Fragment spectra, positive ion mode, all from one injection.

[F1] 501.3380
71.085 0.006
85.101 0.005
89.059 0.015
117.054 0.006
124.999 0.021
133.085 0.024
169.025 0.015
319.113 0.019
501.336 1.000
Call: [M+Na]+ of C25H50O8; a weak lead is CCCCCCCCCCCCOCCOCCOCCOCCOCCOCC(=O)OC or something close to it. Another ion of the same compound would help confirm this. RT = 631 s

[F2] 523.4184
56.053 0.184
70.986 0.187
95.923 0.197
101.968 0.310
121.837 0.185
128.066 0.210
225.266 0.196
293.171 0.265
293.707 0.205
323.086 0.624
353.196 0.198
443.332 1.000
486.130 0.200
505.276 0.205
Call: Ion formula probably C28H59O8+. A better scan would help confirm this. RT = 633 s

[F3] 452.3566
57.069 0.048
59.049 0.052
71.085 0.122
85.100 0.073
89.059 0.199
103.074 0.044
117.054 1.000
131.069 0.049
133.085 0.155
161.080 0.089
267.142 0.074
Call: [M+NH4]+ of C23H46O7; a weak lead is CCCCCCCCCCCCOCCOCCOCCOCCOCC(=O)OC or something close to it. RT = 633 s.
Candidates for C23H46O7 [M+NH4]+, with the chance of each: CCCCCCCCCCCCOCCOCCOCCOCCOCC(=O)OC (61%); CCCCCCCCCCCCOCCOCCOCCOCCOCCC(=O)O (4%); something else (35%)

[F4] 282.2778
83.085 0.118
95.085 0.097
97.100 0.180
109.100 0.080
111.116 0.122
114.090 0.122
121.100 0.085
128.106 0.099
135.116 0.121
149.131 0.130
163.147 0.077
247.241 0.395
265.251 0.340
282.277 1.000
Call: Tentatively the lipid FA 18:1 amide (C18H35NO, [M+H]+). RT = 635 s

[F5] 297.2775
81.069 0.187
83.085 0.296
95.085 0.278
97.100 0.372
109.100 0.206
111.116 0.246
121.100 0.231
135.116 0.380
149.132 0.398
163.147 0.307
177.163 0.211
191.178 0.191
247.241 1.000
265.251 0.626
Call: C19H37O2+; most likely C19H36O2 as [M+H]+. No structure assigned. RT = 637 s

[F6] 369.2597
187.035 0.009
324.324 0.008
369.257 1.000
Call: Ion formula C19H38NaO5+; adduct and structure open. Another ion of the same compound would help confirm this. RT = 637 s

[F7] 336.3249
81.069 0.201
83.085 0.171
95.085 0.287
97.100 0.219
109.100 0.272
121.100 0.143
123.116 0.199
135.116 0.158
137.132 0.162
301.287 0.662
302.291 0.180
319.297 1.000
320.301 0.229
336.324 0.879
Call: Assigned ions: 319.297 C22H39O+, 301.287 C22H37+, 95.085 C7H11+. Tentatively the lipid FA 22:2 amide (C22H41NO, [M+H]+). RT = 638 s

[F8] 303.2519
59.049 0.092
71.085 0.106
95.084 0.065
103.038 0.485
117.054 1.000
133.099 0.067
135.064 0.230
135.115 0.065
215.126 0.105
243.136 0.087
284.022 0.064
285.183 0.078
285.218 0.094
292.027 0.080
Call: Assigned ions: 135.064 C5H11O4+, 117.054 C5H9O3+, 103.038 C4H7O3+, 71.085 C5H11+. C17H35O4+; most likely C17H34O4 as [M+H]+. No structure assigned. RT = 639 s

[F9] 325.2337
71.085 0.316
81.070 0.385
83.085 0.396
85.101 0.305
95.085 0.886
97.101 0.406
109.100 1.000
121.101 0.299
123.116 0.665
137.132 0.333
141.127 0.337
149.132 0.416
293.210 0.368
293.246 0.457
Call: C17H34NaO4+; most likely C17H34O4 as [M+Na]+. No structure assigned. Another ion of the same compound would help confirm this. RT = 640 s

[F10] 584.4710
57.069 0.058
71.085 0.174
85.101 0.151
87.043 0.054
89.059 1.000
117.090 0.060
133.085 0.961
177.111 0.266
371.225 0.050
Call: [M+NH4]+ of C30H62O9; a weak lead is CCCCCCCCCCCCCCOCCOCCOCCOCCOCCOCCOCCOCCO or something close to it. RT = 641 s.
Candidates for C30H62O9 [M+NH4]+, with the chance of each: CCCCCCCCCCCCCCOCCOCCOCCOCCOCCOCCOCCOCCO (57%); something else (43%)

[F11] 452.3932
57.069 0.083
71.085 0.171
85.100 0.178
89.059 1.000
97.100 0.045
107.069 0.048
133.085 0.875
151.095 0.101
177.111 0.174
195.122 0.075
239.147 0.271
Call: [M+NH4]+ of C24H50O6; probably CCCCCCCCCCCCCCOCCOCCOCCOCCOCCO or a near isomer. RT = 643 s.
Candidates for C24H50O6 [M+NH4]+, with the chance of each: CCCCCCCCCCCCCCOCCOCCOCCOCCOCCO (73%); something else (27%)

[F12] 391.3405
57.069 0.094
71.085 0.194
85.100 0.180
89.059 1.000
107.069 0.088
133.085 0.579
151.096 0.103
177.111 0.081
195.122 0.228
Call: [M+H]+ of C22H46O5; a weak lead is 2-[2-[2-(2-tetradecoxyethoxy)ethoxy]ethoxy]ethanol, CCCCCCCCCCCCCCOCCOCCOCCOCCO or something close to it. Class: Organooxygen compounds. RT = 644 s.
Candidates for C22H46O5 [M+H]+, with the chance of each: 2-[2-[2-(2-tetradecoxyethoxy)ethoxy]ethoxy]ethanol, CCCCCCCCCCCCCCOCCOCCOCCOCCO (65%); something else (35%)

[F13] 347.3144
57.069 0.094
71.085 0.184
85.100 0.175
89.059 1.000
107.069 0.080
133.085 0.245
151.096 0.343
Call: Fragment formulas: 151.096 C6H15O4+, 107.069 C4H11O3+, 85.100 C6H13+, 71.085 C5H11+, 57.069 C4H9+. [M+H]+ of C20H42O4; probably 2-[2-(2-tetradecoxyethoxy)ethoxy]ethanol, CCCCCCCCCCCCCCOCCOCCOCCO or a near isomer. RT = 644 s.
Candidates for C20H42O4 [M+H]+, with the chance of each: 2-[2-(2-tetradecoxyethoxy)ethoxy]ethanol, CCCCCCCCCCCCCCOCCOCCOCCO (71%); something else (29%)

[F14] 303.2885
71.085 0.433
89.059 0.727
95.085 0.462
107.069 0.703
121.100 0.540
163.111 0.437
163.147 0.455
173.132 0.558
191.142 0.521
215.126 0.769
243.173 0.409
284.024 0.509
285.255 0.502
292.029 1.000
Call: Ion formula C18H39O3+; adduct and structure open. A better scan would help confirm this. RT = 646 s

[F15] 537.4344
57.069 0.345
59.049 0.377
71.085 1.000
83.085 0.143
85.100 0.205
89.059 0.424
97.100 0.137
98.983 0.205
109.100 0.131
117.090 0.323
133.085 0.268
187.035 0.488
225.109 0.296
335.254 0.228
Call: C29H61O8+; most likely C29H60O8 as [M+H]+. No structure assigned. Class: Organooxygen compounds. A better scan would help confirm this. RT = 648 s.
Candidates for C29H60O8 [M+H]+, with the chance of each: CCCCCCCCOCC(C)OCC(C)OCC(C)OCC(C)OCC(C)OCC(C)OCC(C)O (in silico) (10%); something else (90%)

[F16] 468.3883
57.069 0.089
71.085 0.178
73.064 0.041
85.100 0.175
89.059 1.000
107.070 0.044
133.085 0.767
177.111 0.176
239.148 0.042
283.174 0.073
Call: [M+NH4]+ of C24H50O7; a weak lead is Hexaethylene glycol monododecyl ether, CCCCCCCCCCCCOCCOCCOCCOCCOCCOCCO or something close to it. Class: Organooxygen compounds. RT = 652 s.
Candidates for C24H50O7 [M+NH4]+, with the chance of each: Hexaethylene glycol monododecyl ether, CCCCCCCCCCCCOCCOCCOCCOCCOCCOCCO (57%); something else (43%)

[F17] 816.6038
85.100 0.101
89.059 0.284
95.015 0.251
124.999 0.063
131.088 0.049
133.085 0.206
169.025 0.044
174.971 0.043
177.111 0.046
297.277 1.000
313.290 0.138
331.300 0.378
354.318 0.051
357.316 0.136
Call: Low-mass fragments fit 133.085 C6H13O3+, 89.059 C4H9O2+, 85.100 C6H13+. RT = 653 s

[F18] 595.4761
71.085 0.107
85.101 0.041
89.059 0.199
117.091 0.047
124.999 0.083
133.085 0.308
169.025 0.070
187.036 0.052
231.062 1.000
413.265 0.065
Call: Ion formula probably C32H67O9+. A better scan would help confirm this. Much of the strong signal is not assigned to this ion. RT = 657 s

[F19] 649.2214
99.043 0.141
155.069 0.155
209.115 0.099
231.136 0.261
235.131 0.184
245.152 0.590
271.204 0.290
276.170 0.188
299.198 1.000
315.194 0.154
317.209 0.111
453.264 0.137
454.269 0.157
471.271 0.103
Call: Low-mass fragments fit 155.069 C8H11O3+, 99.043 C5H7O2+. RT = 659 s

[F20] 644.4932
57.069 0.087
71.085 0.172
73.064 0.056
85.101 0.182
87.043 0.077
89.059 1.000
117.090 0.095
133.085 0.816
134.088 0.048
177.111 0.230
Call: [M+NH4]+ of C32H66O11; a weak lead is CCCCCCCCCCCCOCCOCCOCCOCCOCCOCCOCCOCCOCCOCCO or something close to it. Class: Organooxygen compounds. RT = 667 s.
Candidates for C32H66O11 [M+NH4]+, with the chance of each: CCCCCCCCCCCCOCCOCCOCCOCCOCCOCCOCCOCCOCCOCCO (54%); something else (46%)

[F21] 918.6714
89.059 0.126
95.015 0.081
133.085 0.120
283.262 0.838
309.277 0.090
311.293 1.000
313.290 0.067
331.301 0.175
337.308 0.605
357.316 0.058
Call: [M+NH4]+ of C46H92O16; a weak lead is CCCCCCCCCCCCCCCCCC(=O)OCCOCCOCCOCCOCCOCCOCCOCCOCCOCCOCCOCCOCCOCCO or something close to it. A better scan would help confirm this. RT = 668 s.
Candidates for C46H92O16 [M+NH4]+, with the chance of each: CCCCCCCCCCCCCCCCCC(=O)OCCOCCOCCOCCOCCOCCOCCOCCOCCOCCOCCOCCOCCOCCO (65%); something else (35%)

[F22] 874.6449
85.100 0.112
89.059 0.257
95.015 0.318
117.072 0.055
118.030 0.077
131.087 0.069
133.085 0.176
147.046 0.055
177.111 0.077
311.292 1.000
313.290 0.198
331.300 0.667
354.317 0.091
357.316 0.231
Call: C44H92NO15+; most likely C44H88O15 as [M+NH4]+. No structure assigned. A better scan would help confirm this. RT = 670 s.
Candidates for C44H88O15 [M+NH4]+, with the chance of each: CCCCCCCCCCCCCCCCCC(=O)OCCOCCOCCOCCOCCOCCOCCOCCOCCOCCOCCOCCOCCO (in silico) (17%); something else (83%)

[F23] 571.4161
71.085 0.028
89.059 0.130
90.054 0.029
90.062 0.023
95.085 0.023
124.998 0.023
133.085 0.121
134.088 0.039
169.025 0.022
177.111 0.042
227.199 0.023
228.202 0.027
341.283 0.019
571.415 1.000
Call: Ion formula probably C30H60NaO8+. RT = 675 s

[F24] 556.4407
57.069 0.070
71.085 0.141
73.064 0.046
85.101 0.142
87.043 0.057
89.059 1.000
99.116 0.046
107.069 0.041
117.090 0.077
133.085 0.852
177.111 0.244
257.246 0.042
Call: Fragments: 177.111 C8H17O4+, 133.085 C6H13O3+, 89.059 C4H9O2+. [M+NH4]+ of C28H58O9; a weak lead is Octaethylene glycol monododecyl ether, CCCCCCCCCCCCOCCOCCOCCOCCOCCOCCOCCOCCO or something close to it. Class: Organooxygen compounds. RT = 676 s.
Candidates for C28H58O9 [M+NH4]+, with the chance of each: Octaethylene glycol monododecyl ether, CCCCCCCCCCCCOCCOCCOCCOCCOCCOCCOCCOCCO (57%); something else (43%)

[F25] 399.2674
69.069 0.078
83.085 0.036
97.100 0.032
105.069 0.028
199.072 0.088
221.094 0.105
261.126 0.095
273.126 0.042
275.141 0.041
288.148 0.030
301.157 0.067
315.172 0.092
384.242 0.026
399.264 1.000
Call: Formula candidates: C29H35O+ (81% of fragment height). Low-mass fragments fit 105.069 C8H9+, 97.100 C7H13+, 83.085 C6H11+, 69.069 C5H9+. RT = 676 s

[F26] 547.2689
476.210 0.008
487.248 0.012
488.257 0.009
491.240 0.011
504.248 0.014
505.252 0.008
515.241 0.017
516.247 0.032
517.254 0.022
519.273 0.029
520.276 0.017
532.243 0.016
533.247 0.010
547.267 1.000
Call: Ion formula probably C34H35N4O3+. RT = 678 s.
Candidates for C34H34N4O3 [M+H]+, with the chance of each: C=CC1=C(C)C2=NC1=CC1=NC(=CC3=C(C)C4=C(O)C5(OC)C(=O)CCC6C(=C5C4=N3)NC(=C2)C6C)C(CC)=C1C (45%); something else (55%)

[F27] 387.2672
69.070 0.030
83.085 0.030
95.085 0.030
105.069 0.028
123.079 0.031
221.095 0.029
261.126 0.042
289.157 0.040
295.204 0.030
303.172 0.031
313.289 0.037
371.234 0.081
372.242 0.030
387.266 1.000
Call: Formula candidates: C28H35O+ (90% of fragment height). Low-mass fragments fit 123.079 C8H11O+, 105.069 C8H9+, 95.085 C7H11+, 83.085 C6H11+, 69.070 C5H9+. RT = 679 s

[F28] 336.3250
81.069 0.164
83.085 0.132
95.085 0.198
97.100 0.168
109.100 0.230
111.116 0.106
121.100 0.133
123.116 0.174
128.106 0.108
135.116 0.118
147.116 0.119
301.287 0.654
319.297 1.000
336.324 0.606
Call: Fragment formulas: 319.297 C22H39O+, 301.287 C22H37+, 109.100 C8H13+. Ion formula C22H42NO+; adduct and structure open. RT = 688 s

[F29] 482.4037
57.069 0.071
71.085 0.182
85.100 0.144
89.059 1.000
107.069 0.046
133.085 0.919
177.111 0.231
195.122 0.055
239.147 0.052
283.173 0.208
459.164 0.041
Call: C25H56NO7+; most likely C25H52O7 as [M+NH4]+. No structure assigned. Class: Organooxygen compounds. RT = 689 s.
Candidates for C25H52O7 [M+NH4]+, with the chance of each: CCCCCCCCCCCCCOCCOCCOCCOCCOCCOCCO (27%); CCCCCCCCCCCC(C)OCCOCCOCCOCCOCCOCCO (in silico) (8%); something else (65%)

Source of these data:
Source given for the study: environmental samples
Acquired on: LTQ Orbitrap Elite
Material: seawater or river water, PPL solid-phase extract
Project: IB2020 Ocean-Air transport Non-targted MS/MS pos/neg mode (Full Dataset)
